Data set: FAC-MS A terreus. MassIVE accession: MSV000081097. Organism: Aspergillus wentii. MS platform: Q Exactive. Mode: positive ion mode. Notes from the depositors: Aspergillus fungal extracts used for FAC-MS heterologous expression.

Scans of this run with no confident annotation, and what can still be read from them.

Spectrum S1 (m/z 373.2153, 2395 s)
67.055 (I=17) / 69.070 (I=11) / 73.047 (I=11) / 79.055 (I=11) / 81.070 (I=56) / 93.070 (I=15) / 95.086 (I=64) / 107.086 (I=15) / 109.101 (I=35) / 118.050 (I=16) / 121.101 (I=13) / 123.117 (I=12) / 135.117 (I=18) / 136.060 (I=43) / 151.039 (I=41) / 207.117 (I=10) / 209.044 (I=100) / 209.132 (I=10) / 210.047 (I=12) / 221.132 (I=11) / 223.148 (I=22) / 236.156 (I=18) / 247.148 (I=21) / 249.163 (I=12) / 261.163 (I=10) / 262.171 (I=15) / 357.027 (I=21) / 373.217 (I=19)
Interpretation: Fragments with one fitting formula: 135.117 C10H15+, 123.117 C9H15+, 118.050 C4H8NO3+, 109.101 C8H13+, 107.086 C8H11+, 95.086 C7H11+, 93.070 C7H9+. No confident formula. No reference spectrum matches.

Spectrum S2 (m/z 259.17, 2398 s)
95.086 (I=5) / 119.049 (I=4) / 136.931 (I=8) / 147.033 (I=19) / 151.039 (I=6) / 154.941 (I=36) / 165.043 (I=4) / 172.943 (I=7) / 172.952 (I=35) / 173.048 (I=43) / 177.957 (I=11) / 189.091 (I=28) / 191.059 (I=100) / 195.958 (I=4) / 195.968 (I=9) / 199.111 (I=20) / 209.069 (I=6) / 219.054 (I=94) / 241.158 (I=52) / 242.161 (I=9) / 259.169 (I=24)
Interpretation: Fragments with one fitting formula: 95.086 C7H11+. No confident formula. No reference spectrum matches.

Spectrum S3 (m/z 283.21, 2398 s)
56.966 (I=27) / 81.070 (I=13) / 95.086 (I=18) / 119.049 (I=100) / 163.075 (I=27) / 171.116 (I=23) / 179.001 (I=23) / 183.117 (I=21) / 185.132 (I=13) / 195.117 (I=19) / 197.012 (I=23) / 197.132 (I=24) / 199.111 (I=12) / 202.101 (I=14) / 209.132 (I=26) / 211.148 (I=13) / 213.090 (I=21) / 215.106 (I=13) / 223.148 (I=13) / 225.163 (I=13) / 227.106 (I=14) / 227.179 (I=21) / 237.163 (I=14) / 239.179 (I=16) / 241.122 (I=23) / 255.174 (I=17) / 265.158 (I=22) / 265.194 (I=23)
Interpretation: Fragments with one fitting formula: 95.086 C7H11+. No confident formula. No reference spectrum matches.
